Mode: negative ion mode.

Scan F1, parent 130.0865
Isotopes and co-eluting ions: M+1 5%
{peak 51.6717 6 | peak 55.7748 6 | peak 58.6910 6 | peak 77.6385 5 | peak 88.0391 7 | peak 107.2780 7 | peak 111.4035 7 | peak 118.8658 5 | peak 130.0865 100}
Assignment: Best ion formula, uncertain: C6H12NO2-. This scan alone may not settle the call. It comes off at 1.8 min. Collision energy 57.

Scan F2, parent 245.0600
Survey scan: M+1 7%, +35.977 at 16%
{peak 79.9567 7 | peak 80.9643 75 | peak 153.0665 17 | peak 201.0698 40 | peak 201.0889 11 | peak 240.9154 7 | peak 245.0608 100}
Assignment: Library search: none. Tentative formulas, best first: C9H13N2O4S- (score 0.71, explains 79%). If right, neutral C9H14N2O4S, [M-H]-. If C9H13N2O4S-: main product ions: 201.0698 C8H13N2O2S-, 153.0665 C7H9N2O2-, 80.9643 HO3S-. Precursor loses CO2 to 201.0698. It comes off at 1.8 min. Collision energy 57.

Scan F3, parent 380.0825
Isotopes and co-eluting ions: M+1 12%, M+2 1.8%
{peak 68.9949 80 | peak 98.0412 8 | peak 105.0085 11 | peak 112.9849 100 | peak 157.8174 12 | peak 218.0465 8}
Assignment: Likely Adenosine, Nc1ncnc2c1ncn2C1OC(CO)C(O)C1O (C10H13N5O4, [M+CF3COO]-). This ion alone may not settle the call. It comes off at 1.8 min. Collision energy 57.
Peaks:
68.9949 CF3-
112.9849 C2F3O2-

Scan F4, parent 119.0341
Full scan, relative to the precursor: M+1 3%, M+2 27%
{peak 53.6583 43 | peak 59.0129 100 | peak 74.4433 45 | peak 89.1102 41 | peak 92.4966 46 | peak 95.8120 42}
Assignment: The ion is C4H7O4-. This scan alone may not settle the call. Some main peaks are unassigned, so the spectrum may be mixed. It comes off at 1.8 min. Collision energy 57.

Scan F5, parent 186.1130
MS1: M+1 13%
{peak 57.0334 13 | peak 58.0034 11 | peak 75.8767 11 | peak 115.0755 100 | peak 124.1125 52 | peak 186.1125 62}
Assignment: Ion C9H16NO3-, likely [M-H]- of C9H17NO3; structure open. It comes off at 1.8 min. Collision energy 57.
Peaks:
57.0334 C3H5O-
115.0755 C6H11O2-
124.1125 C8H14N-
186.1125 C9H16NO3- precursor

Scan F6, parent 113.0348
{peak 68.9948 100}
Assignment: The ion is C4H5N2O2-. May be an in-source fragment. Some main peaks are unassigned, so the spectrum may be mixed. The spectrum may be mixed. It comes off at 1.8 min. Collision energy 57.

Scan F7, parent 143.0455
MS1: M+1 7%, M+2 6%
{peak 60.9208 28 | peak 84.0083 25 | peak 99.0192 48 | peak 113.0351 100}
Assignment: Best ion formula, uncertain: C5H7N2O3-. It comes off at 1.8 min. Collision energy 57.
Peaks:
84.0083 C3H2NO2-
99.0192 C3H3N2O2-
113.0351 C4H5N2O2-

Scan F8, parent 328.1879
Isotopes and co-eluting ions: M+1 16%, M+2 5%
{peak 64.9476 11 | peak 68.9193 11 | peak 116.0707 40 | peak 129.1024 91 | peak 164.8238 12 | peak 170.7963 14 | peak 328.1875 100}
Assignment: The ion is C15H26N3O5-. This scan alone may not settle the call. It comes off at 1.8 min. Collision energy 57.
Peaks:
116.0707 C5H10NO2-
129.1024 C6H13N2O-
328.1875 C15H26N3O5- precursor

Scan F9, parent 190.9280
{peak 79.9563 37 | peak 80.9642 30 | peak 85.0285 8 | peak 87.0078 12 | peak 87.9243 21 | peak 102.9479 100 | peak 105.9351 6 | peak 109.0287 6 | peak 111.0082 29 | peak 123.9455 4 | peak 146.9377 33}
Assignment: Reads as inorganic or metal-containing ion. It comes off at 1.9 min. Collision energy 57.

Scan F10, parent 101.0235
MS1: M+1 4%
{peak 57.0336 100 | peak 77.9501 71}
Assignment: The ion is C4H5O3-. This scan alone may not settle the call. It comes off at 1.9 min. Collision energy 57.
Peaks:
57.0336 C3H5O-

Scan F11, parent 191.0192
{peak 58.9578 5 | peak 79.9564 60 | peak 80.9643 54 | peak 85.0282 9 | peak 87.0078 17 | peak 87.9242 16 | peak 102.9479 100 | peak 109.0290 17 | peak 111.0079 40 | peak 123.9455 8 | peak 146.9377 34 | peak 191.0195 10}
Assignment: The ion is C6H7O7-. Some main peaks are unassigned, so the spectrum may be mixed. The spectrum may be mixed. It comes off at 1.9 min. Collision energy 57.

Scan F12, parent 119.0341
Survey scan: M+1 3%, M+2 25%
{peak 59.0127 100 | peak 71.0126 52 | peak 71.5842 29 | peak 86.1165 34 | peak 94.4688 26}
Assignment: Best ion formula, uncertain: C4H7O4-. It comes off at 1.9 min. Collision energy 57.
Peaks:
59.0127 C2H3O2-
71.0126 C3H3O2-

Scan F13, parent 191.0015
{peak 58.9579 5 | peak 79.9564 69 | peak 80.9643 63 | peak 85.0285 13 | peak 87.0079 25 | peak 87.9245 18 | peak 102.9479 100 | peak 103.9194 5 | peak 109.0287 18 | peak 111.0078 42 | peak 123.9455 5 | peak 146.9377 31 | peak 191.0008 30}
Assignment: Best ion formula, uncertain: C6H7O5S-. The spectrum may be mixed. It comes off at 1.9 min. Collision energy 57.
Peaks:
80.9643 HO3S-
85.0285 C4H5O2-
87.0079 C3H3O3-
109.0287 C6H5O2-
111.0078 C5H3O3-
191.0008 C6H7O5S- precursor

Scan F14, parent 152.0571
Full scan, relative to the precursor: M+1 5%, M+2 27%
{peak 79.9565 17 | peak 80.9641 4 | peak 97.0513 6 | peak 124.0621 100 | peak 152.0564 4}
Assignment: Best ion formula, uncertain: C5H6N5O-. It comes off at 1.9 min. Collision energy 57.

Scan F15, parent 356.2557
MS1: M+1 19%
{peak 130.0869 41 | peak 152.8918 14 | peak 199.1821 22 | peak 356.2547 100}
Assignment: Tentatively Ile-Ile-Leu, CCC(C)C(N)C(=O)NC(C(=O)NC(CC(C)C)C(=O)O)C(C)CC or a related isomer (C18H35N3O4, [M-H]-). This scan alone may not settle the call. It comes off at 1.9 min. Collision energy 57.
Peaks:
130.0869 C6H12NO2-
356.2547 C18H34N3O4- precursor

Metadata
Mass spectrometer: Thermo Q Exactive HF hybrid Orbitrap
Preparation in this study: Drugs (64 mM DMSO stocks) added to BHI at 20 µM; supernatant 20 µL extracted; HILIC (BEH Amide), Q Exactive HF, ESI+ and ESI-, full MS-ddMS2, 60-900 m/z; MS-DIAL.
Sample metadata: medium: Brain Heart Infusion; run type: medium control; material: bacterial growth medium; treatment: Midazolamhydrochloride; dose: 20 µM
Data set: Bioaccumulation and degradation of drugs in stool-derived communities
